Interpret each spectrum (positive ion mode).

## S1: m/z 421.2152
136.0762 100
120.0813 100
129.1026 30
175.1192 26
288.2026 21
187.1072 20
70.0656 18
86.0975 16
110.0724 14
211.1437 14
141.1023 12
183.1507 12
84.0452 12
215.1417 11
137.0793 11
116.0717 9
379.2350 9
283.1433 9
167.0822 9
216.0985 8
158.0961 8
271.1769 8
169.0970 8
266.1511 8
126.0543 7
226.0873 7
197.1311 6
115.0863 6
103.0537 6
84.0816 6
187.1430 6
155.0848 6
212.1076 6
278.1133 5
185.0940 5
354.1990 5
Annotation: Fragments with one fitting formula: 136.0762 C8H10NO+, 120.0813 C8H10N+, 116.0717 C5H10NO2+, 86.0975 C5H12N+, 84.0816 C5H10N+, 84.0452 C4H6NO+, 70.0656 C4H8N+. Commonly read as 136.0762 (tyrosine immonium), 120.0813 (phenylalanine immonium), 86.0975 (leucine or isoleucine immonium), though other structures fit. Retention 3.1 min.

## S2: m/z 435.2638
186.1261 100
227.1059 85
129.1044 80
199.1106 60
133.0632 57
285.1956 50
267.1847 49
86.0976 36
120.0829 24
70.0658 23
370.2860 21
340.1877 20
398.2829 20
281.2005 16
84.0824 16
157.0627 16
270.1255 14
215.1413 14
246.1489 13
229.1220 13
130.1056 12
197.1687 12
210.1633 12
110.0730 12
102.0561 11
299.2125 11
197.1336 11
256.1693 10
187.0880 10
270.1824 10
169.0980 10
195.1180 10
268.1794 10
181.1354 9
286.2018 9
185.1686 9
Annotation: Fragments with one fitting formula: 169.0980 C8H13N2O2+, 102.0561 C4H8NO2+, 86.0976 C5H12N+, 70.0658 C4H8N+. Commonly read as 86.0976 (leucine or isoleucine immonium), 70.0658 (proline immonium), though other structures fit. Retention 3.3 min.

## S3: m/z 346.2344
86.0975 100 C5H12N+
141.1029 61 C7H13N2O+
201.1251 53 C9H17N2O3+
183.1134 44 C9H15N2O2+
155.1181 42 C8H15N2O+
110.0717 39 C5H8N3+
200.1398 36 C9H18N3O2+
129.1027 35 C6H13N2O+
127.0873 26 C6H11N2O+
84.0812 23 C5H10N+
186.1236 22 C8H16N3O2+
199.1835 22
136.0762 21 C8H10NO+
297.1107 19
156.1016 18
195.0902 18
72.0820 17 C4H10N+
169.1044 15
120.0803 14
70.0658 13 C4H8N+
138.0925 13 C8H12NO+
188.0474 12 C11H8O3+•
115.0882 11
113.1093 11
184.1111 11
206.0563 10
116.0700 10
112.0868 10 C5H10N3+
130.0500 9 C5H8NO3+
96.0802 9
175.1196 9
142.0880 9
124.0762 9 C7H10NO+
195.1123 8
87.1006 8
202.1273 8
Annotation: Likely formula C16H31N3O5 ([M+H]+, ion C16H32N3O5+). (p = 0.71). Retention 2.8 min.

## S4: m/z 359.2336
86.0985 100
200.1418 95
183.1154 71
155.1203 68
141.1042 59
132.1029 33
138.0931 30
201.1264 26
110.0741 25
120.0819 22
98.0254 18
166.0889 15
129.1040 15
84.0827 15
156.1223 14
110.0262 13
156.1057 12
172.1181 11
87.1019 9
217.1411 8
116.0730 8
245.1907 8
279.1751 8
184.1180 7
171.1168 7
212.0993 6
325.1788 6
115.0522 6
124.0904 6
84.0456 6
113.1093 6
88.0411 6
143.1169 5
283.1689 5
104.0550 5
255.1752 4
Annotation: Fragments with one fitting formula: 171.1168 C13H15+, 132.1029 C6H14NO2+, 120.0819 C8H10N+. Commonly read as 120.0819 (phenylalanine immonium), though other structures fit. Retention 3.3 min.

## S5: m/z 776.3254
279.1346 100 C14H19N2O4+
336.1559 61
155.0820 29 C7H11N2O2+
136.0767 24 C8H10NO+
278.1142 22 C13H16N3O4+
776.3254 22 precursor
193.0976 18 C10H13N2O2+
280.1382 17
221.0925 15 C11H13N2O3+
470.2045 13
127.0873 12 C6H11N2O+
337.1597 11
413.1826 11
556.2411 7
499.2173 7
335.1364 7
226.1201 7 C10H16N3O3+
538.2313 6
758.3143 6 C38H44N7O10+
498.1987 5
441.1778 4
396.1567 4
311.1407 4
504.2459 4
70.0661 4
233.0939 3
339.1346 3
471.2072 3
182.0821 3
759.3173 3
318.1456 3
414.1885 3
355.1628 3
395.1720 3
233.1301 2
137.0784 2
Annotation: Likely formula C38H45N7O11 ([M+H]+, ion C38H46N7O11+). (p = 0.80). Retention 3.3 min.
Possible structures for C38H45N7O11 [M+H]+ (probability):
NCC(=O)NC(Cc1ccc(O)cc1)C(=O)NCC(=O)NC(Cc1ccc(O)cc1)C(=O)NCC(=O)N1CCCC1C(=O)NC(Cc1ccc(O)cc1)C(=O)O (in silico): 8%
NC(Cc1ccc(O)cc1)C(=O)NCC(=O)NCC(=O)NC(Cc1ccc(O)cc1)C(=O)NCC(=O)N1CCCC1C(=O)NC(Cc1ccc(O)cc1)C(=O)O (in silico): 6%
none of these: 86%

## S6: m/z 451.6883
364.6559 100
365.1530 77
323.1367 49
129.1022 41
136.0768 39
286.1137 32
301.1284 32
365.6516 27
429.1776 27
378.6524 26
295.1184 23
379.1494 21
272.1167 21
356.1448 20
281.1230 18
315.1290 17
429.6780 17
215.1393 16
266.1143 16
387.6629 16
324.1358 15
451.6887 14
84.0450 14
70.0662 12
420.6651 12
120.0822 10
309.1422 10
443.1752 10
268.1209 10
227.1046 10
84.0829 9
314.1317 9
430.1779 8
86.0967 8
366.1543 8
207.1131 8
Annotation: Fragments with one fitting formula: 136.0768 C8H10NO+, 86.0967 C5H12N+, 84.0450 C4H6NO+, 70.0662 C4H8N+. Commonly read as 136.0768 (tyrosine immonium), though other structures fit. Retention 3.1 min.

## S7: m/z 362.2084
120.0815 100 C8H10N+
116.0716 26 C5H10NO2+
219.1506 20 C13H19N2O+
121.0841 7
136.0769 7 C8H10NO+
72.0819 6 C4H10N+
110.0722 6 C5H8N3+
172.1161 5
70.0666 5
217.1374 4
84.0830 4
129.1032 4
86.0968 3
173.1283 3
117.0743 3
103.0543 3
220.1524 2
247.1439 2
Annotation: Tentatively Phe-Val-Pro, CC(C)C(NC(=O)C(N)Cc1ccccc1)C(=O)N1CCCC1C(=O)O or a related isomer (C19H27N3O4, [M+H]+). Class: Carboxylic acids and derivatives. (p = 0.53). Retention 3.0 min.
Possible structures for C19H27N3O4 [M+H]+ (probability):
Phe-Val-Pro, CC(C)C(NC(=O)C(N)Cc1ccccc1)C(=O)N1CCCC1C(=O)O: 53%
Val-Phe-Pro, CC(C)C(N)C(=O)NC(Cc1ccccc1)C(=O)N1CCCC1C(=O)O: 3%
none of these: 44%

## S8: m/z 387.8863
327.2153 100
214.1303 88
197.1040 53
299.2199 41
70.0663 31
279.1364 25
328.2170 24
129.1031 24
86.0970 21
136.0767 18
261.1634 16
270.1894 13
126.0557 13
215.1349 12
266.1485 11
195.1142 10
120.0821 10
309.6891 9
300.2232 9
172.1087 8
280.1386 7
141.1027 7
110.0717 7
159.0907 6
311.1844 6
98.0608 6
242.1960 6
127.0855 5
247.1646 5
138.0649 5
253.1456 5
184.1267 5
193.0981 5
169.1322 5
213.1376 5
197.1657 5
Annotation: Fragments with one fitting formula: 172.1087 C7H14N3O2+, 136.0767 C8H10NO+, 129.1031 C6H13N2O+, 126.0557 C6H8NO2+, 110.0717 C5H8N3+, 98.0608 C5H8NO+, 86.0970 C5H12N+. Commonly read as 136.0767 (tyrosine immonium), 86.0970 (leucine or isoleucine immonium), though other structures fit. Retention 3.3 min.

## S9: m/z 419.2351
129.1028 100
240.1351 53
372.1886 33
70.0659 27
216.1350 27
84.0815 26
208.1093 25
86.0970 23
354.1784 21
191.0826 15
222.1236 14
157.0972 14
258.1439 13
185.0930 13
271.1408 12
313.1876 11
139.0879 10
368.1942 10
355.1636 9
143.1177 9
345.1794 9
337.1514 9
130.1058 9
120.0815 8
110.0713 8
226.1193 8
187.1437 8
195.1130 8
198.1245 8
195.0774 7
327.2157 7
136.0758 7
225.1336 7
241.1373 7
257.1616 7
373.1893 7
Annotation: Fragments with one fitting formula: 139.0879 C7H11N2O+, 129.1028 C6H13N2O+, 120.0815 C8H10N+, 110.0713 C5H8N3+, 86.0970 C5H12N+, 84.0815 C5H10N+, 70.0659 C4H8N+. Commonly read as 86.0970 (leucine or isoleucine immonium), 84.0815 (lysine or pipecolate immonium), 70.0659 (proline immonium), though other structures fit. Retention 3.0 min.

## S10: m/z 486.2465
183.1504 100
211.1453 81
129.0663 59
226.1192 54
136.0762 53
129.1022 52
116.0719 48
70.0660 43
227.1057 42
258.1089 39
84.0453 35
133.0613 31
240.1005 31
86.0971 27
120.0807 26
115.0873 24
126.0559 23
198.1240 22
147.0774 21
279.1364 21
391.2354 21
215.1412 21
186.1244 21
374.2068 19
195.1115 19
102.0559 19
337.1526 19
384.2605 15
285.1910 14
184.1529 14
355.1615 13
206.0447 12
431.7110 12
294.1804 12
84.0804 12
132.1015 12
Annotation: Fragments with one fitting formula: 147.0774 C5H11N2O3+, 136.0762 C8H10NO+, 129.0663 C5H9N2O2+, 126.0559 C6H8NO2+, 120.0807 C8H10N+, 116.0719 C5H10NO2+, 115.0873 C5H11N2O+, 102.0559 C4H8NO2+, 86.0971 C5H12N+, 84.0804 C5H10N+, 84.0453 C4H6NO+, 70.0660 C4H8N+. Commonly read as 136.0762 (tyrosine immonium), 120.0807 (phenylalanine immonium), 86.0971 (leucine or isoleucine immonium), though other structures fit. Candidate ion formulas, none certain: C22H36N3O9+ (100% of fragment height). Retention 3.3 min.

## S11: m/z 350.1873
350.1876 100 precursor
143.0816 48 C6H11N2O2+
110.0727 23
136.0754 19 C8H10NO+
158.0990 18
120.0827 17
191.0846 13
203.1219 12
104.0538 9
70.0657 8 C4H8N+
211.1215 8
129.1037 7 C6H13N2O+
116.0743 7
215.1400 5
84.0815 5 C5H10N+
239.1157 5
72.0815 5 C4H10N+
98.0602 4 C5H8NO+
221.1045 4
119.0485 4
87.0559 4 C3H7N2O+
178.1363 4
86.0967 4 C5H12N+
204.0796 4
169.1333 4
84.0467 4
186.1253 3 C8H16N3O2+
166.0640 3
169.0725 3
130.0855 3
222.0875 3
156.0763 3
155.1180 3 C8H15N2O+
231.1147 3 C13H15N2O2+
195.0897 3
253.1608 3 C18H21O+
Annotation: Tentative composition C21H24N3O2+. (p = 0.66). Retention 2.9 min.

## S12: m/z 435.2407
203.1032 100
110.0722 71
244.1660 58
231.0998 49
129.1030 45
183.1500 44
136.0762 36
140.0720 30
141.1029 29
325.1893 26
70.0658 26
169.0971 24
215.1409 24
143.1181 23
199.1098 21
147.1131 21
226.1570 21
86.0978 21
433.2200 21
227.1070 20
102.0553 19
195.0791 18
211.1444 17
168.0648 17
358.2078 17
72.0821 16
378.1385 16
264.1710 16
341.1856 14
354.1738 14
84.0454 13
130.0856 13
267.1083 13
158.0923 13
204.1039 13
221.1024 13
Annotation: Fragments with one fitting formula: 147.1131 C6H15N2O2+, 141.1029 C7H13N2O+, 140.0720 C7H10NO2+, 129.1030 C6H13N2O+, 102.0553 C4H8NO2+, 84.0454 C4H6NO+, 70.0658 C4H8N+. Commonly read as 70.0658 (proline immonium), though other structures fit. Retention 2.7 min.

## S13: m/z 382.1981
173.1288 100 C8H17N2O2+
86.0972 29 C5H12N+
136.0763 23 C8H10NO+
165.0551 12 C9H9O3+
128.1075 9 C7H14NO+
182.0816 8 C9H12NO3+
174.1324 8
127.0873 6 C6H11N2O+
87.0558 5 C3H7N2O+
123.0446 4
201.1238 3
129.1039 2
155.0810 2
119.0495 2
137.0797 2
87.0998 2
Annotation: Likely formula C18H27N3O6 ([M+H]+, ion C18H28N3O6+). Class: Polypeptides. (p = 1.00). Retention 2.9 min.
Possible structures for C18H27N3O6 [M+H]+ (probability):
Ser-Leu-Tyr, CC(C)CC(NC(=O)C(N)CO)C(=O)NC(Cc1ccc(O)cc1)C(=O)O: 6%
Ser-Ile-Tyr, CCC(C)C(NC(=O)C(N)CO)C(=O)NC(Cc1ccc(O)cc1)C(=O)O: 4%
none of these: 90%

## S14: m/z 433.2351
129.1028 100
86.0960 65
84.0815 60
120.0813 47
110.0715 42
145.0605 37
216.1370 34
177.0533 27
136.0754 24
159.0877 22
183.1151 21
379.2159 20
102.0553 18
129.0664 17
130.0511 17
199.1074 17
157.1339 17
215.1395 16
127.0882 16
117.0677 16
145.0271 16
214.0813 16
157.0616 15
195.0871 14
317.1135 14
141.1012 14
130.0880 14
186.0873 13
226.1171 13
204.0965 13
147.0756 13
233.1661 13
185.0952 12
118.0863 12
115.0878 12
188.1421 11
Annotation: Fragments with one fitting formula: 157.0616 C6H9N2O3+, 130.0511 C5H8NO3+, 129.1028 C6H13N2O+, 129.0664 C5H9N2O2+, 120.0813 C8H10N+, 118.0863 C5H12NO2+, 115.0878 C5H11N2O+, 110.0715 C5H8N3+, 102.0553 C4H8NO2+, 84.0815 C5H10N+. Commonly read as 120.0813 (phenylalanine immonium), 110.0715 (histidine immonium), 84.0815 (lysine or pipecolate immonium), though other structures fit. Retention 2.8 min.

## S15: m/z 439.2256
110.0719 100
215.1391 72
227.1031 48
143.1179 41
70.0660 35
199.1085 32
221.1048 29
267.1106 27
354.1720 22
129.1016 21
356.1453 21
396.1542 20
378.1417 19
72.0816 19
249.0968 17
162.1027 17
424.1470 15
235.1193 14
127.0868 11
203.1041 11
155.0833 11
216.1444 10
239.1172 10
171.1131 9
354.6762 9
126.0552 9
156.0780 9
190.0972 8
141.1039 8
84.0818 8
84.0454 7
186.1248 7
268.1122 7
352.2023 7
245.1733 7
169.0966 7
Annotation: Fragments with one fitting formula: 162.1027 C9H12N3+, 110.0719 C5H8N3+, 84.0818 C5H10N+, 84.0454 C4H6NO+, 72.0816 C4H10N+, 70.0660 C4H8N+. Commonly read as 110.0719 (histidine immonium), 70.0660 (proline immonium), though other structures fit. Retention 2.7 min.

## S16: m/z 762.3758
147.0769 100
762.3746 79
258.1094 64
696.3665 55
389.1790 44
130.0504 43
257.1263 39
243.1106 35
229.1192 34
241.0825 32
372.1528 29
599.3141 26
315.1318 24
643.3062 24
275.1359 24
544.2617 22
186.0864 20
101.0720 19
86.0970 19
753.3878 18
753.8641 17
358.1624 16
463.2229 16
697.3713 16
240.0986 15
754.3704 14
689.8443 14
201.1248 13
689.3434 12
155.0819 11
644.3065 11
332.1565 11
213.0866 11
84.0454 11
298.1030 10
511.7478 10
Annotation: Fragments with one fitting formula: 147.0769 C5H11N2O3+, 130.0504 C5H8NO3+, 101.0720 C4H9N2O+, 86.0970 C5H12N+, 84.0454 C4H6NO+. Commonly read as 86.0970 (leucine or isoleucine immonium), though other structures fit. Retention 2.9 min.

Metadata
Sample origin: Homo sapiens
Acquired on: maXis
Study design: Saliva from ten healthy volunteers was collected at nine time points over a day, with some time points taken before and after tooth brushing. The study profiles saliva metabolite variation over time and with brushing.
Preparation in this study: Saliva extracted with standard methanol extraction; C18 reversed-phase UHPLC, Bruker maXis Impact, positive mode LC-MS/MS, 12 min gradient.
Sample metadata: time: time point 3; extract: methanol; material: saliva
Dataset: SEED - Saliva Metabolomics
Accession: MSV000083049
